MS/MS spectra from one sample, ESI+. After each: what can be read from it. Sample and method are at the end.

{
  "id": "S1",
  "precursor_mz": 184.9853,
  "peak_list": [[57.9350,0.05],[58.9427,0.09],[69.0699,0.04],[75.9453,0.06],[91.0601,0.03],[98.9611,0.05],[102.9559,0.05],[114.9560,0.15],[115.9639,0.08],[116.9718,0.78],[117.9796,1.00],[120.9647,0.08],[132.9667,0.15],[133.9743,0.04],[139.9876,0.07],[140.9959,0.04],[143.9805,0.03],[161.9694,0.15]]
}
Reads as inorganic or metal-containing ion. Retention time: 7.0 min.

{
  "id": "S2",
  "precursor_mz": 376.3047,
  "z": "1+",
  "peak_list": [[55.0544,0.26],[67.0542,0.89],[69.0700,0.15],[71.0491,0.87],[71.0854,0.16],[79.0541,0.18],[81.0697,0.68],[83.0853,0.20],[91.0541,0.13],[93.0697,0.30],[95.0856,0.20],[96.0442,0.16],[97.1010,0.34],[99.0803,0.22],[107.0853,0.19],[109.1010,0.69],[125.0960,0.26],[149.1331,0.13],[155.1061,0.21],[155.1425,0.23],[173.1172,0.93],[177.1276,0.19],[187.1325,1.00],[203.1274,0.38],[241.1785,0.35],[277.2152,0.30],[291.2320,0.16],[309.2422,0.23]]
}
C20H42NO5+; most likely C20H38O5 as [M+NH4]+. No structure assigned. Likely class: Fatty Acyls. Retention time: 6.9 min.

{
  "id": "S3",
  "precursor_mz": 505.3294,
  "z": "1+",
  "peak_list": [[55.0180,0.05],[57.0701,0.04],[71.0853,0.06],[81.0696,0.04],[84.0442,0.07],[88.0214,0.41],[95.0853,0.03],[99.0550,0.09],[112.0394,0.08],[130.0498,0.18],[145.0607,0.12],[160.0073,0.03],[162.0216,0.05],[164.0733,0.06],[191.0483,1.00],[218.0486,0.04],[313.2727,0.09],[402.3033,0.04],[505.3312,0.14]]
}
Small ions: 145.0607 C5H9N2O3+, 130.0498 C5H8NO3+, 99.0550 C4H7N2O+. Formula candidates: C25H49N2O6S+ (97% of fragment height). Retention time: 6.9 min.

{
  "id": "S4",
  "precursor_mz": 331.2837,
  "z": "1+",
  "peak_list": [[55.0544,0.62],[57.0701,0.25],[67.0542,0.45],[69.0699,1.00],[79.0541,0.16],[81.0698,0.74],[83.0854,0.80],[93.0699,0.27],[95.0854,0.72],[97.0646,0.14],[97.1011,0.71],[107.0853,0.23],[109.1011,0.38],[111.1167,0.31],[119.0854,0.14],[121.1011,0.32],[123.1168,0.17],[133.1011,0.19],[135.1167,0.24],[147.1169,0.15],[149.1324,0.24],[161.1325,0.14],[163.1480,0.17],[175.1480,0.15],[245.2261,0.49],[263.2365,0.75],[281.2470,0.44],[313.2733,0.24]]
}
Neutral losses: H2O to 313.2733. Peaks explained: 263.2365 C18H31O+, 83.0854 C6H11+, 81.0698 C6H9+, 69.0699 C5H9+. Tentatively methyl 10,18-dihydroxyoctadecanoate, COC(=O)CCCCCCCCC(O)CCCCCCCCO or a related isomer (C19H38O4, [M+H]+). Likely class: Fatty Acyls. Retention time: 6.9 min.
Ranked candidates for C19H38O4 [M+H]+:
methyl 9,18-dihydroxyoctadecanoate, COC(=O)CCCCCCCC(O)CCCCCCCCCO (0.18)
methyl 10,18-dihydroxyoctadecanoate, COC(=O)CCCCCCCCC(O)CCCCCCCCO (0.16)
methyl 9,10-dihydroxyoctadecanoate, CCCCCCCCC(O)C(O)CCCCCCCC(=O)OC (0.04)
not listed (0.62)

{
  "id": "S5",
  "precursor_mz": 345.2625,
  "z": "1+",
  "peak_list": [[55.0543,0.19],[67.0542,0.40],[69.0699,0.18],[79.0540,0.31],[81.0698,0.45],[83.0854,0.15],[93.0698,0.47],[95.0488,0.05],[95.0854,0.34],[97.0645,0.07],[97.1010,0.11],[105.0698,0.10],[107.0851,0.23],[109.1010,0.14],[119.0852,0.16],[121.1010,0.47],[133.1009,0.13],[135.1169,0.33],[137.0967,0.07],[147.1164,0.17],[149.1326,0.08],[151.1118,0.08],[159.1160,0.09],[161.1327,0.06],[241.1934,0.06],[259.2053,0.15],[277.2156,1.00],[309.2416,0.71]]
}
Neutral losses: 2 H2O to 309.2416. A weak lead: FA 18:1;O3 methyl ester, C19H36O5, [M+H]+. Retention time: 6.7 min.

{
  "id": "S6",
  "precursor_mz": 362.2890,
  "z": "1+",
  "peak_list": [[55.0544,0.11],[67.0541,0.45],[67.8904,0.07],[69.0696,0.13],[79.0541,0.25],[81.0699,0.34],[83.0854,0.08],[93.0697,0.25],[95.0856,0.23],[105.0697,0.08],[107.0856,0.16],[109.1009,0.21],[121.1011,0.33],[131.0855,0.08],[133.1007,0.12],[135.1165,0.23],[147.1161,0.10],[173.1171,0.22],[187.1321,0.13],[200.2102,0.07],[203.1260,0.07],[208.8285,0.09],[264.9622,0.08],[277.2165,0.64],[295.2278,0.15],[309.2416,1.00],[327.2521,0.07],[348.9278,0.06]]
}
Assigned ions: 309.2416 C19H33O3+, 277.2165 C18H29O2+. C19H40NO5+; most likely C19H36O5 as [M+NH4]+. No structure assigned. Likely class: Fatty Acyls. Retention time: 6.8 min.

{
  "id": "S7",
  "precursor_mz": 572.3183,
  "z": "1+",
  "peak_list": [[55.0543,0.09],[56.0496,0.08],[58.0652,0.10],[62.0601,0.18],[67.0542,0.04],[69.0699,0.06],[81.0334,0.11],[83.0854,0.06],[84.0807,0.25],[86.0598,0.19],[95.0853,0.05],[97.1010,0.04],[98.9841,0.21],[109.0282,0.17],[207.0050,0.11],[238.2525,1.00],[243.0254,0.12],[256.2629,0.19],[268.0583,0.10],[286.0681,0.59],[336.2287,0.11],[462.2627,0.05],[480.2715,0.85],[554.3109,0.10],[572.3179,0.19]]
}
Small ions: 86.0598 C4H8NO+, 84.0807 C5H10N+, 62.0601 C2H8NO+. Often a marker: 84.0807 (lysine or pipecolate immonium); isomers are possible. Formula candidates: C25H51NO11P+ (96% of fragment height); C30H47NNaO8+ (96% of fragment height). The first would be C25H50NO11P as [M+H]+. Retention time: 7.0 min.

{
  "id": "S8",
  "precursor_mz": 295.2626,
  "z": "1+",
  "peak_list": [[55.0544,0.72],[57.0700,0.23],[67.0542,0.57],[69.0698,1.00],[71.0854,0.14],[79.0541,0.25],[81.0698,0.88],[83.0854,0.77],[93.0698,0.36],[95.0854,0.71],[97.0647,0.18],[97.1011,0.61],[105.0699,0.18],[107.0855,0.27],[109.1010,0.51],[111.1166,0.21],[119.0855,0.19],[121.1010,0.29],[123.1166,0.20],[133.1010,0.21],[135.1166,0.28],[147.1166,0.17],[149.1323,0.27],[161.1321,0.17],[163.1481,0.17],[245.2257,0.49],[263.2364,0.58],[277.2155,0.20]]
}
Neutral losses: CH4O to 263.2364. A weak lead: FA 18:1;O methyl ester, C19H36O3, [M+H-H2O]+. Retention time: 7.0 min.

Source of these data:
Sample origin: Mus musculus
Instrument: Q Exactive
Material: feces
Genotype: heterozygous Baat knockout
Extract: 70% methanol
Data set: BAAT knockout mouse metabolome
Tags: Mouse, bile acid, BAAT
MassIVE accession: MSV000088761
